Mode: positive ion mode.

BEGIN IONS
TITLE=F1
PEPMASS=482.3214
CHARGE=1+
114.091 37 C6H12NO+
129.090 9 C7H13O2+
146.117 5 C7H16NO2+
209.164 8 C12H21N2O+
223.143 4
224.128 5 C12H18NO3+
228.159 16 C12H22NO3+
241.191 7 C13H25N2O2+
242.174 89 C13H24NO3+
259.201 16 C13H27N2O3+
341.242 11 C18H33N2O4+
354.274 4 C19H36N3O3+
355.258 100 C19H35N2O4+
482.323 11 precursor
END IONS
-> Ion C25H44N3O6+, likely [M+H]+ of C25H43N3O6; structure open. Elutes at 5.8 min.

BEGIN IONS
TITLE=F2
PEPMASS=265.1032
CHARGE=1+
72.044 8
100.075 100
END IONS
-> Tentative formulas, best first: C10H21N2O2S2+ (score 0.14, explains 77%). Fragments with one fitting formula: 100.075 C5H10NO+, 72.044 C3H6NO+. Elutes at 7.8 min.

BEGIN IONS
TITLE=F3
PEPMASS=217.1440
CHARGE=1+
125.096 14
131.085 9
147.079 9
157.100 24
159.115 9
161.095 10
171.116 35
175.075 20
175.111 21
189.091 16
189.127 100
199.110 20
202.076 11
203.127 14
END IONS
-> Ion C11H21O4+, likely [M+H]+ of C11H20O4; structure open. Elutes at 8.2 min.

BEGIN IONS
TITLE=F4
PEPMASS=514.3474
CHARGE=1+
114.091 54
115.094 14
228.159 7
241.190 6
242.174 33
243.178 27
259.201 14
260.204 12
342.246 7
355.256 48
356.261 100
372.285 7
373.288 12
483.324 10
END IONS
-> Tentative composition C26H48N3O7+. This scan alone may not settle the call. Elutes at 5.7 min.

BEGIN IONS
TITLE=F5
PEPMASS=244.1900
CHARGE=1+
61.007 4
114.091 100 C6H12NO+
128.070 4
129.091 4 C7H13O2+
146.117 33 C7H16NO2+ (C6H10O lost)
212.129 5
212.164 10 C12H22NO2+ (CH4O lost)
216.108 4
220.031 5
225.032 4
227.175 5
229.100 9
END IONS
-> Ion C13H26NO3+, likely [M+H]+ of C13H25NO3; structure open. Elutes at 6.9 min.
Chance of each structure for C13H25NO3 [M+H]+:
  methyl 6-(hexanoylamino)hexanoate, CCCCCC(=O)NCCCCCC(=O)OC, p=0.32
  6-(heptanoylamino)hexanoic acid, CCCCCCC(=O)NCCCCCC(=O)O, p=0.06
  methyl 6-(4-methylpentanoylamino)hexanoate, COC(=O)CCCCCNC(=O)CCC(C)C, p=0.04
  none of these, p=0.58

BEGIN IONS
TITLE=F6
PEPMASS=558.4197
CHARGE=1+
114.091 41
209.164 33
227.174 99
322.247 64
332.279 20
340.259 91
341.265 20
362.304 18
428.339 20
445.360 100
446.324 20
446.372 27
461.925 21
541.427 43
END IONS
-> Ion formula C27H60NO10+; adduct and structure open. This scan alone may not settle the call. Elutes at 7.5 min.

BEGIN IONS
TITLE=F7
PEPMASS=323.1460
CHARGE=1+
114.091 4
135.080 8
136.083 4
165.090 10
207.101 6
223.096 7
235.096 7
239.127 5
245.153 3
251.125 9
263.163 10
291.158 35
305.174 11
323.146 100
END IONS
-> Tentative composition C15H24NaO6+. This scan alone may not settle the call. Elutes at 8.3 min.

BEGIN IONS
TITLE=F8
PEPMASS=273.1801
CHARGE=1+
114.091 100 C6H12NO+
115.094 4
129.054 5 C6H9O3+
131.117 7 C6H15N2O+
143.070 4 C7H11O3+
161.080 5 C7H13O4+
206.117 3
224.127 11 C12H18NO3+ (CH7NO lost)
241.154 21 C12H21N2O3+ (CH4O lost)
273.180 7 precursor
END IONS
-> Ion C13H25N2O4+, likely [M+H]+ of C13H24N2O4; structure open. Class: Fatty Acyls. Elutes at 3.3 min.
Chance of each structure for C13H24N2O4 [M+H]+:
  NC(=O)CCCCCNC(=O)CCCCCC(=O)O (in silico), p=0.07
  COC(=O)CCCCC(=O)NCCCCCC(N)=O (in silico), p=0.05
  none of these, p=0.88

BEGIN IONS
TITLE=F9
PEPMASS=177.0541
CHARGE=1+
149.023 100 C8H5O3+ (C2H4 lost)
END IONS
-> Tentatively Monoethyl phthalate, CCOC(=O)c1ccccc1C(=O)O (C10H10O4, [M+H-H2O]+). Elutes at 8.1 min.
Chance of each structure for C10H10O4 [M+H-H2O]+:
  Monoethyl phthalate, CCOC(=O)c1ccccc1C(=O)O, p=0.57
  none of these, p=0.43

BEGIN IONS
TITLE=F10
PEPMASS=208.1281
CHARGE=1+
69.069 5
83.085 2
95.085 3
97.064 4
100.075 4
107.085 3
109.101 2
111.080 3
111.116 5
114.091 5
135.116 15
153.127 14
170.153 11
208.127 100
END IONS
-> Fragments with one fitting formula: 135.116 C10H15+, 100.075 C5H10NO+. Elutes at 7.6 min.

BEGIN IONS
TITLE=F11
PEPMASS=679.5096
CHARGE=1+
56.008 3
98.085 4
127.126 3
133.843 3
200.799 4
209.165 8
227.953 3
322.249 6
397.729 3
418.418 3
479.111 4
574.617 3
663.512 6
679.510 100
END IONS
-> Tentative composition C36H67N6O6+. This scan alone may not settle the call. Elutes at 4.6 min.

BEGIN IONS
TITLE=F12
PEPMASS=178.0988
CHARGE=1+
55.055 1 C4H7+
57.070 1
69.033 1 C4H5O+
81.069 1
83.085 8 C6H11+ (C2H6ClNO lost)
86.060 2 C4H8NO+ (C4H9Cl lost)
97.101 17 C7H13+ (CH4ClNO lost)
100.075 2 C5H10NO+ (C3H7Cl lost)
100.112 2 C6H14N+ (C2H3ClO lost)
107.085 3
124.112 1 C8H14N+ (H3ClO lost)
125.096 13
142.122 7 C8H16NO+ (HCl lost)
178.099 100 precursor
END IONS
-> Tentatively 8-chlorooctanamide, NC(=O)CCCCCCCCl (C8H16ClNO, [M+H]+). Class: Fatty Acyls. Elutes at 5.9 min.
Chance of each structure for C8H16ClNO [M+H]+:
  8-chlorooctanamide, NC(=O)CCCCCCCCl, p=0.64
  none of these, p=0.36

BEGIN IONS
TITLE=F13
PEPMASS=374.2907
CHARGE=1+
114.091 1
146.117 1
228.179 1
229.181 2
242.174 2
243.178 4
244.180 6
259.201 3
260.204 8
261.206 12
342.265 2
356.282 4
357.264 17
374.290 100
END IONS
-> Losses from the precursor: NH3 to 357.264, CH4O to 342.265. Fragments with one fitting formula: 146.117 C7H16NO2+, 114.091 C6H12NO+. Elutes at 3.5 min.

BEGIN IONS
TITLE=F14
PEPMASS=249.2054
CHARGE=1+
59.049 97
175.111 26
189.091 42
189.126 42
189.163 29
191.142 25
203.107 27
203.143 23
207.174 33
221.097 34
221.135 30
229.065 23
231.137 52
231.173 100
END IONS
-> Fragments with one fitting formula: 59.049 C3H7O+. Elutes at 7.2 min.

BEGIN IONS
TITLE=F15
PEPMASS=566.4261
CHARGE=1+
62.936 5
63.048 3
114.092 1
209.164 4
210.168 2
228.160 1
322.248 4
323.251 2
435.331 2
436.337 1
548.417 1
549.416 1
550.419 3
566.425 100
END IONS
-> Tentative composition C30H56N5O5+. This scan alone may not settle the call. Elutes at 4.2 min.

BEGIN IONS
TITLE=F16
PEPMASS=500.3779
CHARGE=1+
59.049 21 C3H7O+
114.091 100
117.090 30 C6H13O2+
129.091 17 C7H13O2+
146.117 21
210.112 39 C11H16NO3+
211.115 30
242.117 18
242.174 30 C13H24NO3+
243.178 19
355.223 20
356.225 54 C15H34NO8+
386.272 23
482.295 25
END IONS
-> Ion formula C24H54NO9+; adduct and structure open. This scan alone may not settle the call. Elutes at 7.0 min.

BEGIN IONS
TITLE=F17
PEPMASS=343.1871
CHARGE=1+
57.070 23 C4H9+
83.085 29 C6H11+
98.984 40 H4O4P+
101.095 39 C6H13O+
114.091 100
124.999 20 C2H6O4P+
143.010 85 C2H8O5P+
146.117 19
199.072 26 C6H16O5P+
242.174 42
243.098 59 C8H20O6P+
259.201 50
325.212 23
343.191 37 precursor
END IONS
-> Tentative composition C14H32O7P+. This scan alone may not settle the call. Elutes at 7.3 min.

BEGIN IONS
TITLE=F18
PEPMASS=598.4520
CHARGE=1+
209.164 5 C12H21N2O+
227.175 5 C12H23N2O2+
242.174 5 C13H24NO3+
259.201 5 C13H27N2O3+
322.248 9 C18H32N3O2+
340.258 7 C18H34N3O3+
355.256 4 C17H33N5O3+•
372.285 13 C19H38N3O4+
453.342 5 C24H45N4O4+
485.369 29 C25H49N4O5+
486.372 11
580.442 6 C31H58N5O5+ (H2O lost)
581.434 5
598.452 100 precursor
END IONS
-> Ion C31H60N5O6+, likely [M+H]+ of C31H59N5O6; structure open. Elutes at 4.2 min.
Chance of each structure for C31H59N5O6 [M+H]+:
  COC(=O)CCCCCNC(=O)CCCCCNC(=O)CCCCCNC(=O)CCCCCNC(=O)CCCCCN (in silico), p=0.14
  none of these, p=0.86

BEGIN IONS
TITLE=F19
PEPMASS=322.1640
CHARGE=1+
128.143 1 C8H18N+
193.013 20 C9H5O5+
194.016 2
210.039 2 C9H8NO5+
210.112 2 C11H16NO3+
266.102 15 C13H16NO5+ (C4H8 lost)
267.105 2
322.164 100 precursor
END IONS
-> Ion C17H24NO5+, likely [M+H]+ of C17H23NO5; structure open. Elutes at 7.0 min.
Chance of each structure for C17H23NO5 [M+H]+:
  CCCCN(CCCC)C(=O)c1cc(C(=O)O)cc(C(=O)O)c1 (in silico), p=0.16
  none of these, p=0.84

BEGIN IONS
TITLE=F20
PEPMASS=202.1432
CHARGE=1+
114.091 100 C6H12NO+ (C4H8O2 lost)
146.117 11 C7H16NO2+ (C3H4O lost)
END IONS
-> Ion C10H20NO3+, likely [M+H]+ of C10H19NO3; structure open. Elutes at 4.2 min.

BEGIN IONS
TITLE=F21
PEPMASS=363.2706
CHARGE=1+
69.069 23 C5H9+
71.085 7 C5H11+
85.101 7 C6H13+
111.116 83 C8H15+
153.036 4 C8H9OS+
167.052 15 C9H11OS+
181.068 20 C10H13OS+
195.083 21 C11H15OS+
209.099 11 C12H17OS+
251.146 14 C15H23OS+
265.161 72 C16H25OS+ (C7H14 lost)
266.165 8
293.193 12 C18H29OS+ (C5H10 lost)
363.270 100 precursor
END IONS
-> Tentative composition C23H39OS+. Elutes at 8.4 min.

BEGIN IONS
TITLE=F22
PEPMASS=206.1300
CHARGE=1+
69.069 5 C5H9+
95.085 3 C7H11+
97.064 5 C6H9O+
100.075 4 C5H10NO+
107.085 3 C8H11+ (C2H10ClNO lost)
109.101 2 C8H13+ (C2H8ClNO lost)
111.080 3 C7H11O+ (C3H10ClN lost)
111.116 5 C8H15+ (C2H6ClNO lost)
114.091 5 C6H12NO+ (C4H9Cl lost)
135.116 18
153.127 17
170.153 13 C10H20NO+ (HCl lost)
178.122 7
206.130 100 precursor
END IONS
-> Tentative composition C10H21ClNO+. Elutes at 7.6 min.

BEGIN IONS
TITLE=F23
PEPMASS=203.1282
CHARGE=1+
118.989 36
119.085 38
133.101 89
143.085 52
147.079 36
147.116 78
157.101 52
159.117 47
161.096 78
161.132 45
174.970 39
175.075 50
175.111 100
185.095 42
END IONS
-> Tentative composition C10H19O4+. May be an in-source fragment. Elutes at 8.2 min.

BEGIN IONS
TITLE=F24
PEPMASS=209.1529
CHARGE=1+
149.095 1 C10H13O+ (C3H8O lost)
153.090 1 C9H13O2+ (C4H8 lost)
181.100 1
209.153 100 precursor
END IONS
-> Ion C13H21O2+, likely [M+H]+ of C13H20O2; structure open. Elutes at 8.1 min.

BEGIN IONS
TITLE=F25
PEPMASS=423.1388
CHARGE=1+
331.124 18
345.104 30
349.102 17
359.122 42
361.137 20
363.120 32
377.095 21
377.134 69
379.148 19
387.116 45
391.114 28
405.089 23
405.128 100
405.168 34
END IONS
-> Losses from the precursor: H2O to 405.128, 2 H2O to 387.116, CO2 to 379.148, CH2O2 + H2O to 359.122. Elutes at 2.0 min.

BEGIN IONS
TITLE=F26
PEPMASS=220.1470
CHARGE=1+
69.069 4 C5H9+
83.085 8 C6H11+
97.064 4 C6H9O+
100.075 5 C5H10NO+
107.085 3 C8H11+
109.101 3 C8H13+
111.080 4 C7H11O+
114.091 6 C6H12NO+
121.101 3
128.107 3 C7H14NO+ (C4H9Cl lost)
149.132 23
167.142 15
184.169 16 C11H22NO+ (HCl lost)
220.145 100 precursor
END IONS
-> Tentative composition C11H23ClNO+. Elutes at 8.3 min.

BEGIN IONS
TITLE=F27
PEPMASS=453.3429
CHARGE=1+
114.091 2 C6H12NO+
194.117 1 C11H16NO2+
209.164 3 C12H21N2O+
211.143 2 C11H19N2O2+
226.189 1
227.177 1
228.158 1 C12H22NO3+
244.201 1 C12H26N3O2+
322.248 3 C18H32N3O2+
339.274 1 C18H35N4O2+
340.257 2 C18H34N3O3+
341.241 2 C18H33N2O4+
435.333 1 C24H43N4O3+ (H2O lost)
453.342 100 precursor
END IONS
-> Tentative composition C24H45N4O4+. Elutes at 2.8 min.

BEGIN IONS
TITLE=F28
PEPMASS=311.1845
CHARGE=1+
209.117 54 C12H17O3+
237.112 100 C13H17O4+ (C4H10O lost)
238.115 5
255.122 15 C13H19O5+ (C4H8 lost)
293.174 3
END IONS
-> Ion C17H27O5+, likely [M+H]+ of C17H26O5; structure open. Elutes at 8.2 min.

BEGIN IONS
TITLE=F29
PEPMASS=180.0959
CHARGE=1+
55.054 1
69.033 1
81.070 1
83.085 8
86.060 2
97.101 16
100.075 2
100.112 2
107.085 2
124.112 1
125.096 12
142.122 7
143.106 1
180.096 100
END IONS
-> Tentatively 8-chlorooctanamide, NC(=O)CCCCCCCCl (C8H16ClNO, [M+H]+). What was isolated is the M+2 isotope of that ion. Elutes at 5.9 min.

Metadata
Source given for the study: environmental samples
MS platform: Q Exactive
Setting: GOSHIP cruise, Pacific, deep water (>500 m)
Material: deep seawater dissolved organic matter
Project: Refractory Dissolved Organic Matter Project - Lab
